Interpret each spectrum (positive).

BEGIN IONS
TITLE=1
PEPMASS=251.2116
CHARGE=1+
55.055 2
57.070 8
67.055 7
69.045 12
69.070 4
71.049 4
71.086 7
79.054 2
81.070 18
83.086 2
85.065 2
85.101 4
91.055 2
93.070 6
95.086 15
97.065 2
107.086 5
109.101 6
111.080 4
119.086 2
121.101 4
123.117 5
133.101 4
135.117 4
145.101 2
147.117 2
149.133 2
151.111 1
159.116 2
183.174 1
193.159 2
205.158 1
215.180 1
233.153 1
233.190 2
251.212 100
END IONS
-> Candidate ion formulas, none certain: C15H27N2O+ (100% of fragment height). If right, neutral C15H26N2O, [M+H]+. If C15H27N2O+: main product ions: 205.158 C14H21O+, 193.159 C13H21O+, 183.174 C12H23O+, 159.116 C12H15+, 151.111 C10H15O+, 149.133 C11H17+, 147.117 C11H15+, 135.117 C10H15+, 133.101 C10H13+, 123.117 C9H15+, 121.101 C9H13+, 119.086 C9H11+, 111.080 C7H11O+, 109.101 C8H13+, 107.086 C8H11+, 97.065 C6H9O+, 95.086 C7H11+, 93.070 C7H9+, 91.055 C7H7+, 85.101 C6H13+, 85.065 C5H9O+, 83.086 C6H11+, 81.070 C6H9+, 79.054 C6H7+, 71.086 C5H11+, 71.049 C4H7O+, 69.070 C5H9+, 69.045 C3H5N2+, 67.055 C5H7+, 57.070 C4H9+, 55.055 C4H7+. tR 4.9 min.

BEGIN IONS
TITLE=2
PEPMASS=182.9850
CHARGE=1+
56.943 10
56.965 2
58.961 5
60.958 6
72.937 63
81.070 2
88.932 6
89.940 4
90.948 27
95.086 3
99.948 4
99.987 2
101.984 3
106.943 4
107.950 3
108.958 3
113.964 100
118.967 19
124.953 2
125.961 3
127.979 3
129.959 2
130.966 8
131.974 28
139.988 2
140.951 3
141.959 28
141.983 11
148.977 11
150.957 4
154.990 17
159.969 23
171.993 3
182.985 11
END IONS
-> Reads as inorganic or metal-containing ion. tR 4.8 min.

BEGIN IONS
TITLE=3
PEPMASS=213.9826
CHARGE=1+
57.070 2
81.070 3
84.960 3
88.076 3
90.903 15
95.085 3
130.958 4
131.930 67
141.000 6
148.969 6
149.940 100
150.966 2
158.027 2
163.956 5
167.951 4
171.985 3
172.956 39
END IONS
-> Reads as inorganic or metal-containing ion. tR 4.9 min.

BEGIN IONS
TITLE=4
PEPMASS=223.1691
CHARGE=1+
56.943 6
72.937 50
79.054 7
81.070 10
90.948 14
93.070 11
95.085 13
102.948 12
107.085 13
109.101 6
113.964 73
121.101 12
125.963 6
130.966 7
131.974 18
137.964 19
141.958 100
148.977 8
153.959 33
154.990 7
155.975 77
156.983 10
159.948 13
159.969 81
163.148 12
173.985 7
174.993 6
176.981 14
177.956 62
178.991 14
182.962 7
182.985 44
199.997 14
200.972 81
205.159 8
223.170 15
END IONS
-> Tentative composition C14H23O2+. Some main peaks are unassigned, so the spectrum may be mixed. tR 4.9 min.

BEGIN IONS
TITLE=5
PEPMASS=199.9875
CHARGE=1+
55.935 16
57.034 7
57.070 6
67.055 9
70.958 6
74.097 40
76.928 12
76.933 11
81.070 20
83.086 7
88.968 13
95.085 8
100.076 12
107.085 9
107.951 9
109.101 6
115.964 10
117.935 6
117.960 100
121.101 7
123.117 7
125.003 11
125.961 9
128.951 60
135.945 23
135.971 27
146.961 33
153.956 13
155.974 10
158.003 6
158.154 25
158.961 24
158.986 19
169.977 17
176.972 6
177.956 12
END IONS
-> Reads as inorganic or metal-containing ion. tR 5.0 min.

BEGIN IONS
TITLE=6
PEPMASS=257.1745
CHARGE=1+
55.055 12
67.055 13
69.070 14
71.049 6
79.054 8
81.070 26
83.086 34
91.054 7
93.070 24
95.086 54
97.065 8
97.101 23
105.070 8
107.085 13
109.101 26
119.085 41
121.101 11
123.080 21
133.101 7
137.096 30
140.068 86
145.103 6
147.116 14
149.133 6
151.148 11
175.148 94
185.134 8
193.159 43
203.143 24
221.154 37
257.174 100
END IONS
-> Ion C14H25O4+, likely [M+H]+ of C14H24O4; structure open. tR 4.9 min.
Peak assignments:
- 55.055 = C4H7+
- 67.055 = C5H7+
- 69.070 = C5H9+
- 71.049 = C4H7O+
- 79.054 = C6H7+
- 81.070 = C6H9+
- 83.086 = C6H11+
- 91.054 = C7H7+
- 93.070 = C7H9+
- 95.086 = C7H11+
- 97.065 = C6H9O+
- 97.101 = C7H13+
- 105.070 = C8H9+
- 107.085 = C8H11+
- 109.101 = C8H13+
- 119.085 = C9H11+
- 121.101 = C9H13+
- 123.080 = C8H11O+
- 133.101 = C10H13+
- 137.096 = C9H13O+
- 147.116 = C11H15+
- 149.133 = C11H17+
- 151.148 = C11H19+
- 175.148 = C13H19+ (loss of CH6O4)
- 193.159 = C13H21O+ (loss of CH2O2 + H2O)
- 203.143 = C14H19O+ (loss of 3 H2O)
- 221.154 = C14H21O2+ (loss of 2 H2O)
- 257.174 = precursor

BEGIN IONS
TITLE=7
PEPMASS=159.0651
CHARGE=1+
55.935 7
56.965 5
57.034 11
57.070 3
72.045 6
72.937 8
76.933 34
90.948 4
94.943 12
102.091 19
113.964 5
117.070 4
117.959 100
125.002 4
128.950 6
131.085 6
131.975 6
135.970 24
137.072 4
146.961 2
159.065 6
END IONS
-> Reads as inorganic or metal-containing ion. This scan alone may not settle the call. tR 4.9 min.

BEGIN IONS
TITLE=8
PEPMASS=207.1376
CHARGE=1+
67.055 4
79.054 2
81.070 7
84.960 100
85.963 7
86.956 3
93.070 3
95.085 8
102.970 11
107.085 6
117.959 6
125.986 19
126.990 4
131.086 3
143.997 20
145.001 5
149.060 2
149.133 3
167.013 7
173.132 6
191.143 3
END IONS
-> Composition C13H19O2+; not identified further. Another ion of the same compound would help confirm this. Some main peaks are unassigned, so the spectrum may be mixed. tR 4.9 min.

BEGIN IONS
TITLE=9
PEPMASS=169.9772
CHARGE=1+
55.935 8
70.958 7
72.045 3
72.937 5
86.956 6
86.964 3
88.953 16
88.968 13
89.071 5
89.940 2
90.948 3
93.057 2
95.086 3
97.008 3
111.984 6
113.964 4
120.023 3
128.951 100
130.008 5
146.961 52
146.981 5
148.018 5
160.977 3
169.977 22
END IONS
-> Reads as inorganic or metal-containing ion. tR 4.8 min.

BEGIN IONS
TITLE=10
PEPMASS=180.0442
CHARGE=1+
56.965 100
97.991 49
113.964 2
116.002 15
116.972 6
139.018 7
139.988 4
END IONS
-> Reads as calcium adduct ion (CaC6H10N3O+). tR 5.0 min.

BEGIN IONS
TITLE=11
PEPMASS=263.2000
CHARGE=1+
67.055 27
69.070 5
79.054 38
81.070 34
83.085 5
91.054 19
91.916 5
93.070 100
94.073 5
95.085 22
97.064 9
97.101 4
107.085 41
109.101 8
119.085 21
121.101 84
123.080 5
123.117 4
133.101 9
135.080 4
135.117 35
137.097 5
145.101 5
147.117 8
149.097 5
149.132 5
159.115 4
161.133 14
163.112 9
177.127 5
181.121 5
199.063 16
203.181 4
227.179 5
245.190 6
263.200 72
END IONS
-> A weak lead: FA 17:3;O, C17H28O3, [M+H-H2O]+. tR 4.9 min.
Peak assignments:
- 67.055 = C5H7+
- 69.070 = C5H9+
- 79.054 = C6H7+
- 81.070 = C6H9+
- 83.085 = C6H11+
- 91.054 = C7H7+
- 93.070 = C7H9+
- 95.085 = C7H11+
- 97.064 = C6H9O+
- 97.101 = C7H13+
- 107.085 = C8H11+
- 109.101 = C8H13+
- 119.085 = C9H11+
- 121.101 = C9H13+
- 123.080 = C8H11O+
- 123.117 = C9H15+
- 133.101 = C10H13+
- 135.117 = C10H15+
- 137.097 = C9H13O+
- 145.101 = C11H13+
- 147.117 = C11H15+
- 149.097 = C10H13O+
- 149.132 = C11H17+
- 161.133 = C12H17+
- 163.112 = C11H15O+
- 177.127 = C12H17O+ (loss of C5H10O)
- 181.121 = C11H17O2+ (loss of C6H10)
- 227.179 = C17H23+ (loss of 2 H2O)
- 245.190 = C17H25O+ (loss of H2O)
- 263.200 = precursor

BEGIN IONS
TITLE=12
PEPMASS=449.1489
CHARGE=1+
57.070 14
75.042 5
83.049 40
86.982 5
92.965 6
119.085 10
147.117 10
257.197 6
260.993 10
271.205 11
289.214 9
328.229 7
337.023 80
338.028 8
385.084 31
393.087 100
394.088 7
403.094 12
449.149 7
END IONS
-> Losses from the precursor: C4H8 to 393.087. Small ions: 147.117 C11H15+, 119.085 C9H11+, 83.049 C5H7O+, 57.070 C4H9+. Candidate ion formulas, none certain: C20H25N4O6S+ (71% of fragment height). tR 4.9 min.

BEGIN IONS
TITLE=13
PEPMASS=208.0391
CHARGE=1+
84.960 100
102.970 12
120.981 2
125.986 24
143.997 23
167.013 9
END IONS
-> Reads as calcium adduct ion (CaC7H10N3O2+). tR 5.0 min.

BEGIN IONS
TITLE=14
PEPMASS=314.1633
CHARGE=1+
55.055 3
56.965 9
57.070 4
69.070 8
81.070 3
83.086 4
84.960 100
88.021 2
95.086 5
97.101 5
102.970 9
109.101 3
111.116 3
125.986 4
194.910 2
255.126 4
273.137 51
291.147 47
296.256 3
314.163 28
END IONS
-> Small ions: 97.101 C7H13+, 95.086 C7H11+, 69.070 C5H9+. tR 4.9 min.

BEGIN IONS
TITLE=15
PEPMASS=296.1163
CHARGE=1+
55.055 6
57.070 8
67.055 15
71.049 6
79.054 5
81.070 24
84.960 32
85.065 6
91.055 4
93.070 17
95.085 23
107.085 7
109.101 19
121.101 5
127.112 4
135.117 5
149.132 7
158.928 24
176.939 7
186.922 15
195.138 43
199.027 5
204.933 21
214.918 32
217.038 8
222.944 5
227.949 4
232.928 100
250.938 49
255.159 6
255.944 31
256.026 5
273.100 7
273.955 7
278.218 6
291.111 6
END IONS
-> Tentative composition C11H22NO6S+. This spectrum alone may not be enough to confirm it. Some main peaks are unassigned, so the spectrum may be mixed. tR 4.8 min.

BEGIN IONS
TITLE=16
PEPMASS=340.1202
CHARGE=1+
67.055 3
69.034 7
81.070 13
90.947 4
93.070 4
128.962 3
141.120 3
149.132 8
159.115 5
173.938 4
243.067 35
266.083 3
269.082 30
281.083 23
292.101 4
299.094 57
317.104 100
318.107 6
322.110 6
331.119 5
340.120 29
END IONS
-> Small ions: 149.132 C11H17+, 81.070 C6H9+, 69.034 C4H5O+. tR 4.9 min.

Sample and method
Organism or sample type: Mus musculus
Mass spectrometer: Q Exactive
Preparation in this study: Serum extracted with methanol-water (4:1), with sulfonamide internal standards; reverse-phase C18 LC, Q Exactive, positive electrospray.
Sample metadata: treatment: control (no sleep deprivation); material: serum; extract: methanol-water (4:1); method: C18 reverse phase, positive mode, Q Exactive; health: healthy; strain: C57BL/6N
Project: ONR Primary - plasma
Keywords: sleep, GNPS, plasma, metabolomics
Accession: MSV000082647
